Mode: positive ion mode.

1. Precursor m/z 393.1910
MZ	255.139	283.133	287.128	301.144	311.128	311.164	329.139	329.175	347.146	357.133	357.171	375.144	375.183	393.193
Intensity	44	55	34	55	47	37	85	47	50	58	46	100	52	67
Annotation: Likely formula C21H28O7 ([M+H]+, ion C21H29O7+). Confidence 0.88. RT = 5.6 min.
Peaks:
- 255.139 = C17H19O2+
- 283.133 = C18H19O3+
- 287.128 = C17H19O4+
- 301.144 = C18H21O4+
- 311.128 = C19H19O4+
- 311.164 = C20H23O3+
- 329.139 = C19H21O5+
- 329.175 = C20H25O4+
- 357.171 = C21H25O5+
- 393.193 = C21H29O7+ precursor

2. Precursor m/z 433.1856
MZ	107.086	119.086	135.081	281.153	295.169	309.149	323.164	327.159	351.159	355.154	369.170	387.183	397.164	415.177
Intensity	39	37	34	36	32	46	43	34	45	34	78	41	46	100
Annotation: Likely formula C23H28O8 ([M+H]+, ion C23H29O8+). Confidence 0.88. RT = 5.8 min.
Peaks:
- 107.086 = C8H11+
- 119.086 = C9H11+
- 135.081 = C9H11O+
- 281.153 = C19H21O2+
- 295.169 = C20H23O2+
- 309.149 = C20H21O3+
- 323.164 = C21H23O3+
- 327.159 = C20H23O4+
- 351.159 = C22H23O4+
- 355.154 = C21H23O5+
- 369.170 = C22H25O5+
- 397.164 = C23H25O6+

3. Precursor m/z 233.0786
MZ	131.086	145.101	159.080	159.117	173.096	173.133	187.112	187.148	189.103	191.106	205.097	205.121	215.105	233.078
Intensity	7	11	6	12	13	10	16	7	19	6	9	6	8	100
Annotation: Ion formula probably C11H14NaO4+. RT = 5.8 min

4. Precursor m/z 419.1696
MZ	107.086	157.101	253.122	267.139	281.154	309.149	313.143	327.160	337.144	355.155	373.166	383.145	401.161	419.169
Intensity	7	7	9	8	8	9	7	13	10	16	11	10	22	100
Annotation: Reads as metal adduct ion. Confidence 0.57. RT = 5.5 min

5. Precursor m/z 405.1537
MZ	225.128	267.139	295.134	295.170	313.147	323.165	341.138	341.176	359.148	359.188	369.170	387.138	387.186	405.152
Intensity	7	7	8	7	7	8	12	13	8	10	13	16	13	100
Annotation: Probably not a sample metabolite as such: calcium adduct ion, CaC15H29N2O8+. Confidence 0.69. RT = 6.0 min

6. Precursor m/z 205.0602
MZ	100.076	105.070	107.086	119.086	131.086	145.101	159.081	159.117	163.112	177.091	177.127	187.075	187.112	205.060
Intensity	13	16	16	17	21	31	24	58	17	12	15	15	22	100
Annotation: Ion formula C6H15NaO4P+; adduct and structure open. Another ion of the same compound would help confirm this. Much of the strong signal is not assigned to this ion. RT = 5.4 min

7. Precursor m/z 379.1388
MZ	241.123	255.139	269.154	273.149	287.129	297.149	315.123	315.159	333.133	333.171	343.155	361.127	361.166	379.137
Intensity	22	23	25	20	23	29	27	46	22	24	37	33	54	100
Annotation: Mass differences fit H2O to 361.127, CH2O2 to 333.133, CH2O2 + H2O to 315.123. RT = 5.6 min

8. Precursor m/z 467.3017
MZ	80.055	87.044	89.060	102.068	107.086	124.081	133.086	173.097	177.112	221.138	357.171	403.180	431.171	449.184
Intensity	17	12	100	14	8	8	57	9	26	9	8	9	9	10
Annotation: Fragments with one fitting formula: 133.086 C6H13O3+, 107.086 C8H11+, 89.060 C4H9O2+, 87.044 C4H7O2+. Candidate ion formulas, none certain: C26H43O7+, score 0.11. RT = 5.4 min

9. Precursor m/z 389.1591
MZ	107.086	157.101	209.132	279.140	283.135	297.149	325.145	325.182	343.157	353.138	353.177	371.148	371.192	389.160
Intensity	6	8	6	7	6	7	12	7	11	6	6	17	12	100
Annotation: Ion formula probably C21H25O7+. Another ion of the same compound would help confirm this. Confidence 0.78. RT = 5.7 min.
Peaks:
- 107.086 = C8H11+
- 157.101 = C12H13+
- 209.132 = C16H17+
- 297.149 = C19H21O3+
- 325.145 = C20H21O4+
- 353.138 = C21H21O5+
- 389.160 = C21H25O7+ precursor

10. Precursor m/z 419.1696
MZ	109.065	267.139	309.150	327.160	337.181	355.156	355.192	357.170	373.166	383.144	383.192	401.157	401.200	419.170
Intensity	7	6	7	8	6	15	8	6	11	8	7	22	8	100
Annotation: Ion formula probably C22H27O8+. Confidence 0.73. RT = 6.0 min.
Peaks:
- 109.065 = C7H9O+
- 267.139 = C18H19O2+
- 309.150 = C20H21O3+
- 327.160 = C20H23O4+
- 357.170 = C21H25O5+
- 373.166 = C21H25O6+
- 419.170 = C22H27O8+ precursor

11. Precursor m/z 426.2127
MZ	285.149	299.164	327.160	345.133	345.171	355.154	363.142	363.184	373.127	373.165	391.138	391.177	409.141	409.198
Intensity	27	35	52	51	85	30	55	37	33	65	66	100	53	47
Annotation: Ion formula probably C21H32NO8+. Another ion of the same compound would help confirm this. Confidence 0.86. RT = 5.8 min.
Peaks:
- 285.149 = C18H21O3+
- 299.164 = C19H23O3+
- 327.160 = C20H23O4+
- 345.133 = C19H21O6+
- 345.171 = C20H25O5+
- 355.154 = C21H23O5+
- 373.165 = C21H25O6+
- 391.177 = C21H27O7+

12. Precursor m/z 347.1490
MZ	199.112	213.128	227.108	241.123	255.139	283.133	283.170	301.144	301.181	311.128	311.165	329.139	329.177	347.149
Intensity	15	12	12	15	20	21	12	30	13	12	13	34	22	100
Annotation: Likely formula C19H22O6 ([M+H]+, ion C19H23O6+). Confidence 0.78. RT = 5.6 min.
Structure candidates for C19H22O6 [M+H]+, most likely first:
- Gibberellic acid, C=C1CC23CC1(O)CCC2C12C=CC(O)C(C)(C(=O)O1)C2C3C(=O)O 0.17
- Ponalactone A, CC(C)C1OC(=O)C=C2C1=CC1OC(=O)C3(C)C(O)C4OC4C2(C)C13 0.06
- none of these 0.77
Peaks:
- 199.112 = C14H15O+
- 213.128 = C15H17O+
- 241.123 = C16H17O2+
- 255.139 = C17H19O2+
- 283.133 = C18H19O3+
- 301.144 = C18H21O4+
- 311.128 = C19H19O4+
- 329.139 = C19H21O5+
- 347.149 = C19H23O6+ precursor

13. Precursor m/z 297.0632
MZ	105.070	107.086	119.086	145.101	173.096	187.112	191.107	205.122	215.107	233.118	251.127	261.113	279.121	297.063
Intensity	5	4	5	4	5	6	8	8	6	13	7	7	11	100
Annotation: Reads as inorganic or metal-containing ion. A better scan would help confirm this. Confidence 0.78. RT = 5.6 min

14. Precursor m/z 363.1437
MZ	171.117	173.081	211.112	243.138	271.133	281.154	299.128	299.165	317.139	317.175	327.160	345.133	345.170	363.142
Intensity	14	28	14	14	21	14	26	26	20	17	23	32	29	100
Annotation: Likely formula C19H22O7 ([M+H]+, ion C19H23O7+). Confidence 0.76. RT = 5.7 min.
Structure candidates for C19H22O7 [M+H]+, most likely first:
- Nagilactone C, CC(C)c1oc(=O)cc2c1C(O)C1OC(=O)C3(C)C(O)C4OC4C2(C)C13 0.20
- none of these 0.80
Peaks:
- 171.117 = C13H15+
- 173.081 = C8H13O4+
- 211.112 = C15H15O+
- 243.138 = C16H19O2+
- 271.133 = C17H19O3+
- 299.128 = C18H19O4+
- 317.139 = C18H21O5+
- 345.133 = C19H21O6+
- 363.142 = C19H23O7+ precursor

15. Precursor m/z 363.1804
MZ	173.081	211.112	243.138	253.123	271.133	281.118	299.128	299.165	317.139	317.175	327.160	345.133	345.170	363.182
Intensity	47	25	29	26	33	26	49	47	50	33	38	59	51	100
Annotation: Likely formula C20H26O6 ([M+H]+, ion C20H27O6+). Confidence 0.89. RT = 5.7 min.
Peaks:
- 173.081 = C8H13O4+
- 211.112 = C15H15O+
- 243.138 = C16H19O2+
- 253.123 = C17H17O2+
- 271.133 = C17H19O3+
- 281.118 = C18H17O3+
- 299.128 = C18H19O4+
- 299.165 = C19H23O3+
- 317.139 = C18H21O5+
- 317.175 = C19H25O4+
- 327.160 = C20H23O4+
- 345.170 = C20H25O5+
- 363.182 = C20H27O6+ precursor

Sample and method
Source given for the study: environmental samples
Acquired on: Q Exactive
Preparation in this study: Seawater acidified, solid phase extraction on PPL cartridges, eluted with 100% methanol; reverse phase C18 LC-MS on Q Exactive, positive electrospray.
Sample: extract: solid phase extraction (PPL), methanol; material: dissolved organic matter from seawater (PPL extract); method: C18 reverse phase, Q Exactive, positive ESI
Study: Lab ETNP 2017 and 2018
